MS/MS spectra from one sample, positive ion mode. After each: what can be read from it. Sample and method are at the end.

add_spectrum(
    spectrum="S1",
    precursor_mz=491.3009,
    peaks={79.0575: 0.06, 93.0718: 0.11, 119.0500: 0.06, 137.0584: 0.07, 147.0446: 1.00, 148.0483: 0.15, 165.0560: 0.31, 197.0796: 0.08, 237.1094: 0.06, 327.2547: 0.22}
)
Unassigned. RT = 6.1 min

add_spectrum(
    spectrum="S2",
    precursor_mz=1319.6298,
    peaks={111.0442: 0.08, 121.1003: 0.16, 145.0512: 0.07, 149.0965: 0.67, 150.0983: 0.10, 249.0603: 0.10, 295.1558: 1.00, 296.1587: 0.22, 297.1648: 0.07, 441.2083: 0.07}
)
Fragments with one fitting formula: 149.0965 C10H13O+, 145.0512 C7H5N4+, 111.0442 C6H7O2+. RT = 6.0 min

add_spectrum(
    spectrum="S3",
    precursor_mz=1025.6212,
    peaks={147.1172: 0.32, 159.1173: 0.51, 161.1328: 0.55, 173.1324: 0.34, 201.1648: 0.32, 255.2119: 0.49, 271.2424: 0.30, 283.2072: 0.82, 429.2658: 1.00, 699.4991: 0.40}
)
Fragments with one fitting formula: 173.1324 C13H17+, 161.1328 C12H17+, 159.1173 C12H15+, 147.1172 C11H15+. RT = 6.0 min

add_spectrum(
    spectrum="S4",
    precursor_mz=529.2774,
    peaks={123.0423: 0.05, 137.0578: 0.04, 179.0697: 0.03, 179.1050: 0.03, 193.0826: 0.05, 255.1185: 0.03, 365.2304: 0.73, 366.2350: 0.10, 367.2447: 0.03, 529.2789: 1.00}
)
Tentative composition C28H42NaO8+. A better scan would help confirm this. (p = 0.72). RT = 6.4 min.
Fragment ions: 123.0423 = C5H8NaO2+; 137.0578 = C6H10NaO2+; 179.1050 = C9H16NaO2+; 255.1185 = C20H15+; 365.2304 = C19H34NaO5+; 529.2789 = C28H42NaO8+ precursor

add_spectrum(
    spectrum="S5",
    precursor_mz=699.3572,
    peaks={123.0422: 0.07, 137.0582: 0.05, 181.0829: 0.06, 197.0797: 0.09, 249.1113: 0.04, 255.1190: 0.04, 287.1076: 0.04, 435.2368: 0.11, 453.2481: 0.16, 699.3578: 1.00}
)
No annotation. RT = 7.4 min

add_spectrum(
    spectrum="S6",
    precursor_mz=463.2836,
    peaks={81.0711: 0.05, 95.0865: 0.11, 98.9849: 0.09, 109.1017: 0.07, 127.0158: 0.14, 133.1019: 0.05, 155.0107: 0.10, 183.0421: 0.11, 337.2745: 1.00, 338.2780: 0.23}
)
Tentatively CCCCCC=CCC=CCCCCCCCC(=O)OCC(O)COP(=O)(O)OCC or a related isomer (C23H43O7P, [M+H]+). Likely class: Glycerophospholipids. (p = 0.53). RT = 7.5 min.
Possible structures for C23H43O7P [M+H]+ (probability): CCCCCC=CCC=CCCCCCCCC(=O)OCC(O)COP(=O)(O)OCC: 0.41; CCCCCC=CCC=CCCCCCCCC(=O)OC(CO)COP(=O)(O)OCC (in silico): 0.05; not listed: 0.54
Fragment ions: 95.0865 = C7H11+; 98.9849 = H4O4P+; 109.1017 = C8H13+; 127.0158 = C2H8O4P+; 133.1019 = C10H13+; 155.0107 = C3H8O5P+; 183.0421 = C5H12O5P+; 337.2745 = C21H37O3+

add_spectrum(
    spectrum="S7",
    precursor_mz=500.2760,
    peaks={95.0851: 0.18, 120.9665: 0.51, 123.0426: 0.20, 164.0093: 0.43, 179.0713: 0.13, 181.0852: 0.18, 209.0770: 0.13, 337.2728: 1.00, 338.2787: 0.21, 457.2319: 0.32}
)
Probably LPE 18:2, C23H44NO7P, as [M+Na]+. (p = 0.85). RT = 6.7 min.
Fragment ions: 95.0851 = C7H11+; 123.0426 = C5H8NaO2+; 164.0093 = C2H8NNaO4P+; 179.0713 = C10H11O3+; 337.2728 = C19H38NaO3+; 457.2319 = C21H39NaO7P+

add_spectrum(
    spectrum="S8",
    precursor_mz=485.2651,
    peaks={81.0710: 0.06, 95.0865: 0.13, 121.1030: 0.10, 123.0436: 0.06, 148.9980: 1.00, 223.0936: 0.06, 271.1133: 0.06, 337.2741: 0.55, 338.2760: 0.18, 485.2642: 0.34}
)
Tentatively CCCCCC=CCC=CCCCCCCCC(=O)OCC(O)COP(=O)(O)OCC or a related isomer (C23H43O7P, [M+Na]+). Likely class: Glycerophospholipids. (p = 0.52). RT = 7.5 min.
Possible structures for C23H43O7P [M+Na]+ (probability): CCCCCC=CCC=CCCCCCCCC(=O)OCC(O)COP(=O)(O)OCC: 0.35; CCCCCC=CCC=CCCCCCCCC(=O)OCC(O)COP(=O)(OC)OC (in silico): 0.07; not listed: 0.58
Fragment ions: 81.0710 = C6H9+; 95.0865 = C7H11+; 123.0436 = C7H7O2+; 148.9980 = C2H7NaO4P+; 223.0936 = C10H16NaO4+; 337.2741 = C21H37O3+; 485.2642 = C23H43NaO7P+ precursor

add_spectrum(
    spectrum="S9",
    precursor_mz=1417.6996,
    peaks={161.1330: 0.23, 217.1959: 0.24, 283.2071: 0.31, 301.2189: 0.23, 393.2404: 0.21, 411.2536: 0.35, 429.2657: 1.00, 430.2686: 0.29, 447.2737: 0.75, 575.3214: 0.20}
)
Fragments with one fitting formula: 161.1330 C12H17+. RT = 6.3 min

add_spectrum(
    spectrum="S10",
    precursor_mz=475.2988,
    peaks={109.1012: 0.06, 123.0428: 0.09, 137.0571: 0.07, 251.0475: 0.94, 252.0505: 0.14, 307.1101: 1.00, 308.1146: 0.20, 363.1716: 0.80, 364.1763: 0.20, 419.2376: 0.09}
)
Likely formula C28H43O4P ([M+H]+, ion C28H44O4P+). Likely class: Organic phosphoric acids and derivatives. (p = 0.88). RT = 8.3 min.
Possible structures for C28H43O4P [M+H]+ (probability): bis(2,4-ditert-butylphenyl) hydrogen phosphate, CC(C)(C)c1ccc(OP(=O)(O)Oc2ccc(C(C)(C)C)cc2C(C)(C)C)c(C(C)(C)C)c1: 0.30; bis(2,6-ditert-butylphenyl) hydrogen phosphate, CC(C)(C)c1cccc(C(C)(C)C)c1OP(=O)(O)Oc1c(C(C)(C)C)cccc1C(C)(C)C: 0.07; CC(C)(C)CC(C)(C)c1ccc(OP(=O)(O)Oc2ccc(C(C)(C)CC(C)(C)C)cc2)cc1: 0.04; bis(3,5-ditert-butylphenyl) hydrogen phosphate, CC(C)(C)c1cc(OP(=O)(O)Oc2cc(C(C)(C)C)cc(C(C)(C)C)c2)cc(C(C)(C)C)c1: 0.03; not listed: 0.56
Fragment ions: 109.1012 = C8H13+; 251.0475 = C12H12O4P+; 307.1101 = C16H20O4P+; 363.1716 = C20H28O4P+

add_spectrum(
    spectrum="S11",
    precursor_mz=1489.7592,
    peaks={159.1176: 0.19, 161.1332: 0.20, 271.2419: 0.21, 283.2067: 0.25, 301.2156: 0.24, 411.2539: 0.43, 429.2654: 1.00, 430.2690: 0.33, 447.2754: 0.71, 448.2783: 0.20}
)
Fragments with one fitting formula: 161.1332 C12H17+, 159.1176 C12H15+. RT = 6.0 min

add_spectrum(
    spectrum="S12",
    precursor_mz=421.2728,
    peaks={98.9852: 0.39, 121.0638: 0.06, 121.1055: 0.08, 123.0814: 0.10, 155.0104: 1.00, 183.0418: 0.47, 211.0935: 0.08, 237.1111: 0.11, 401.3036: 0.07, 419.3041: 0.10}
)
Fragments with one fitting formula: 123.0814 C8H11O+. RT = 7.9 min

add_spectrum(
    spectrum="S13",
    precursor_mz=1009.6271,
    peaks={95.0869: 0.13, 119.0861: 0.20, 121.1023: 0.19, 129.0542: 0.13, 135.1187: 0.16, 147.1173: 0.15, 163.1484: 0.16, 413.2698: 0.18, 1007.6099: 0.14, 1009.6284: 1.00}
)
Tentative composition C58H89O14+. (p = 0.51). RT = 6.0 min.
Fragment ions: 119.0861 = C9H11+; 121.1023 = C9H13+; 129.0542 = C6H9O3+; 147.1173 = C11H15+; 163.1484 = C12H19+; 413.2698 = C26H37O4+; 1009.6284 = C58H89O14+ precursor

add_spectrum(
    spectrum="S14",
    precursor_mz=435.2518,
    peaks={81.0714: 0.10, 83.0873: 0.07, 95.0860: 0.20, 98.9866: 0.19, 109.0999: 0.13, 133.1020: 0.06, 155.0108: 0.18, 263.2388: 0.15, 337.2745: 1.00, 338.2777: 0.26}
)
Tentatively the lipid LPA 18:2 (C21H39O7P, [M+H]+). (p = 0.56). RT = 7.1 min.
Fragment ions: 95.0860 = C7H11+; 133.1020 = C10H13+; 155.0108 = C3H8O5P+; 337.2745 = C21H37O3+

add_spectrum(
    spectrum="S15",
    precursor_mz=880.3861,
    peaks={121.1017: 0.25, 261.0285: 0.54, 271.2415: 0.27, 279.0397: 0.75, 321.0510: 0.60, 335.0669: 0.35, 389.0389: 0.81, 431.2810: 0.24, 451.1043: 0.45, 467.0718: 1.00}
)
Fragments with one fitting formula: 121.1017 C9H13+. RT = 6.0 min

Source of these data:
Organism listed for the study: Homo sapiens
Mass spectrometer: maXis
Material: green.pepper
Extract: ethanol
Method: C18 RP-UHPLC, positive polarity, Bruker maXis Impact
Project: CIAO C18-LC-MS/MS Positive Polarity
